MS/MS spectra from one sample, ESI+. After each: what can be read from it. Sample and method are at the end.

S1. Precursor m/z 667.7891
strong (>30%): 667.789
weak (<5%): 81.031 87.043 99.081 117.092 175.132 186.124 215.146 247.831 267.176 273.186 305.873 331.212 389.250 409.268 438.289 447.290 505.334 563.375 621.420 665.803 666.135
Likely inorganic or metal-containing ion. A better scan would help confirm this. RT = 602 s

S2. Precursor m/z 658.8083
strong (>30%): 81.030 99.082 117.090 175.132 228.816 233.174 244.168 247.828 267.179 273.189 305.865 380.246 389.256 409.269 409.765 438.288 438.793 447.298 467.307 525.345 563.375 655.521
No confident match or formula. RT = 602 s

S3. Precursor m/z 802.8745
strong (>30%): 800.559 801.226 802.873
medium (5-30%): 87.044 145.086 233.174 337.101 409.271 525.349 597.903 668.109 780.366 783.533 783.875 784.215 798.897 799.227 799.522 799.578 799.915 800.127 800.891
Low-mass fragments fit 145.086 C7H13O3+, 87.044 C4H7O2+. RT = 602 s

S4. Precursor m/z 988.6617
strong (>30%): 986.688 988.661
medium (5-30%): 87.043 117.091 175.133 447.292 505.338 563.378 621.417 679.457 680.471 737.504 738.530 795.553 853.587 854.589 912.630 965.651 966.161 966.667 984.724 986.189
Low-mass fragments fit 117.091 C6H13O2+. RT = 606 s

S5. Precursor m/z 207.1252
strong (>30%): 165.113 [C8H13N4+ (C2H2O lost)] 207.122 [precursor]
medium (5-30%): 83.065 124.086 148.086 [C8H10N3+ (C2H5NO lost)] 165.081 166.098 [C8H12N3O+ (C2H3N lost)] 166.115 167.097
weak (<5%): 84.050 148.048 150.064 174.084
Ion C10H15N4O+, likely [M+H]+ of C10H14N4O; structure open. A better scan would help confirm this. RT = 610 s

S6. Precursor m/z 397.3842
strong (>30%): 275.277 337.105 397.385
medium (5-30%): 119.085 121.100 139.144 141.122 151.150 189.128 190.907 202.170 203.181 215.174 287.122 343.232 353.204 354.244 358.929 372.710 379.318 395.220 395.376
Best ion formula, uncertain: C29H49+. A better scan would help confirm this. Much of the strong signal is not assigned to this ion. RT = 610 s

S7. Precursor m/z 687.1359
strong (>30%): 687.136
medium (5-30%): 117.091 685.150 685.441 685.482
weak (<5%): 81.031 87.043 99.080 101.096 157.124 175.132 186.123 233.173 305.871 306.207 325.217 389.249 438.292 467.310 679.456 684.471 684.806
Low-mass fragments fit 117.091 C6H13O2+, 101.096 C6H13O+, 87.043 C4H7O2+. RT = 612 s

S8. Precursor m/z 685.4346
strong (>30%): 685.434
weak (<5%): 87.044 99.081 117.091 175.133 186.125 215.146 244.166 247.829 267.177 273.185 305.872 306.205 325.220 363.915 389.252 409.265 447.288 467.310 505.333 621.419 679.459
Best ion formula, uncertain: C42H63NaO4P+. Another ion of the same compound would help confirm this. RT = 616 s

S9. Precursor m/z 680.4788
strong (>30%): 365.135 439.203 [C26H32O4P+] 495.266 [C30H40O4P+ (C12H27N lost)] 551.330 [C34H48O4P+ (C8H19N lost)] 663.453 [C42H64O4P+ (NH3 lost)] 664.455
medium (5-30%): 99.080 [C6H11O+] 117.091 327.077 [C18H16O4P+] 337.105 383.139 [C22H24O4P+] 389.251 409.268 438.285 447.292 496.266 505.335 552.333 563.373 607.391 [C38H56O4P+ (C4H11N lost)] 608.388 [C37H55NO4P+ (C5H12 lost)] 677.411
Likely Tris(2,4-di-tert-butylphenyl)phosphate, CC(C)(C)c1ccc(OP(=O)(Oc2ccc(C(C)(C)C)cc2C(C)(C)C)Oc2ccc(C(C)(C)C)cc2C(C)(C)C)c(C(C)(C)C)c1 (C42H63O4P, [M+NH4]+). RT = 616 s.
Structure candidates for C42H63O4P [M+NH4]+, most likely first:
Tris(2,4-di-tert-butylphenyl)phosphate, CC(C)(C)c1ccc(OP(=O)(Oc2ccc(C(C)(C)C)cc2C(C)(C)C)Oc2ccc(C(C)(C)C)cc2C(C)(C)C)c(C(C)(C)C)c1 0.76
something else 0.24

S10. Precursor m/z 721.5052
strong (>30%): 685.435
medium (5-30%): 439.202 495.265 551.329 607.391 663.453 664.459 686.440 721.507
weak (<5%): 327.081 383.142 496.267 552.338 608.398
Best ion formula, uncertain: C44H70N2O4P+. Another ion of the same compound would help confirm this. Much of the strong signal is not assigned to this ion. RT = 617 s

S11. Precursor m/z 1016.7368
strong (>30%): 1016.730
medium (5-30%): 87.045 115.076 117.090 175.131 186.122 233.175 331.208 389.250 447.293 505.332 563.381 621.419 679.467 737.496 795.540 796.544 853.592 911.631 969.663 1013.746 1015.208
Low-mass fragments fit 115.076 C6H11O2+, 87.045 C4H7O2+. RT = 619 s

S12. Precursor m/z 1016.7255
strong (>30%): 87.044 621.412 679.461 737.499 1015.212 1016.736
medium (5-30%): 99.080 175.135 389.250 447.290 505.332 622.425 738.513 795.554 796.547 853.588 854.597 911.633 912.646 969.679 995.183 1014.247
Low-mass fragments fit 87.044 C4H7O2+. RT = 620 s

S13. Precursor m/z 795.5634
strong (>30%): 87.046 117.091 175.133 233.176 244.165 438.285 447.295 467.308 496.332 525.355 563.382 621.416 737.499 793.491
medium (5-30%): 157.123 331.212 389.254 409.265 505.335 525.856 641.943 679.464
Low-mass fragments fit 157.123 C9H17O2+, 117.091 C6H13O2+. RT = 624 s

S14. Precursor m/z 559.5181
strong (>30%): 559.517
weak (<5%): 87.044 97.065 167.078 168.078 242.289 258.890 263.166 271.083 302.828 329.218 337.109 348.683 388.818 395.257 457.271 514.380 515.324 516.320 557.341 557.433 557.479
Ion formula C34H68N2NaO2+; adduct and structure open. Another ion of the same compound would help confirm this. RT = 625 s

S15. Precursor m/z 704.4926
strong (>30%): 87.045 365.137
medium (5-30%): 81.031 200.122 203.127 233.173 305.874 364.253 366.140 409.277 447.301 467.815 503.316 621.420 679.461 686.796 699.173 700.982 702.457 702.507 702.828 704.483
Low-mass fragments fit 87.045 C4H7O2+. RT = 626 s

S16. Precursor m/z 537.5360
strong (>30%): 282.280 [C18H36NO+] 537.538 [precursor]
medium (5-30%): 281.298 283.283 299.307 [C18H39N2O+]
weak (<5%): 300.310
[M+H]+ of C34H68N2O2; a weak lead is N-[2-(hexadecanoylamino)ethyl]hexadecanamide, CCCCCCCCCCCCCCCC(=O)NCCNC(=O)CCCCCCCCCCCCCCC or something close to it. A better scan would help confirm this. RT = 626 s.
Structure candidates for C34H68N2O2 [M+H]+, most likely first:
N-[2-(hexadecanoylamino)ethyl]hexadecanamide, CCCCCCCCCCCCCCCC(=O)NCCNC(=O)CCCCCCCCCCCCCCC 0.70
something else 0.30

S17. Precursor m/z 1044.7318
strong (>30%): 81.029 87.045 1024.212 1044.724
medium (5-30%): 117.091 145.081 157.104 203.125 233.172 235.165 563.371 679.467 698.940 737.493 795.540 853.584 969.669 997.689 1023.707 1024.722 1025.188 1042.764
Precursor loses HF to 1024.722. Low-mass fragments fit 117.091 C6H13O2+. RT = 627 s

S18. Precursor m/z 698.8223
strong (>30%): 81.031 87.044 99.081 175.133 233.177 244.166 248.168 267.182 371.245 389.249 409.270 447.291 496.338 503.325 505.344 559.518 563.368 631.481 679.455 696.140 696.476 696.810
Low-mass fragments fit 99.081 C6H11O+, 87.044 C4H7O2+. RT = 630 s

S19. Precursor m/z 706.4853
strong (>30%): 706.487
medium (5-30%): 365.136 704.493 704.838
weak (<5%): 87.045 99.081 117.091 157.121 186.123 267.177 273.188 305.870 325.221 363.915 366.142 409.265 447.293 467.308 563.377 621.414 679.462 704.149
Low-mass fragments fit 117.091 C6H13O2+, 87.045 C4H7O2+. RT = 632 s

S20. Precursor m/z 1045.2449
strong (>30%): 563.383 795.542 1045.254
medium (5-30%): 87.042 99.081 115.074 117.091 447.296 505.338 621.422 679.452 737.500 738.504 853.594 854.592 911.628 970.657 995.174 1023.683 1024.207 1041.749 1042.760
Low-mass fragments fit 117.091 C6H13O2+, 99.081 C6H11O+. RT = 632 s

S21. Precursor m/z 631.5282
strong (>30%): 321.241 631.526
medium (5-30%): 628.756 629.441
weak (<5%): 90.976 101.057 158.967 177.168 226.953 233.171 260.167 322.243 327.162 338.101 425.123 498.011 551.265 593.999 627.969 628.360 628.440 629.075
Best ion formula, uncertain: C38H72NaO5+. A better scan would help confirm this. RT = 634 s

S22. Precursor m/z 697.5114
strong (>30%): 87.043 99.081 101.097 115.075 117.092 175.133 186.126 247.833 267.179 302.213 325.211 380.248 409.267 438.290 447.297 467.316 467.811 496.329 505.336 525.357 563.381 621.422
Low-mass fragments fit 117.092 C6H13O2+, 115.075 C6H11O2+, 101.097 C6H13O+, 87.043 C4H7O2+. RT = 636 s

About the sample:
Species: Homo sapiens
Mass spectrometer: maXis
Study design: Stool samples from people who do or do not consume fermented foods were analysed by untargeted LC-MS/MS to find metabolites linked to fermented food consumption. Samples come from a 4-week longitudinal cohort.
Material: feces
Data set: Danone fermentation study
Keywords: fecal, fermentation, fermented foods
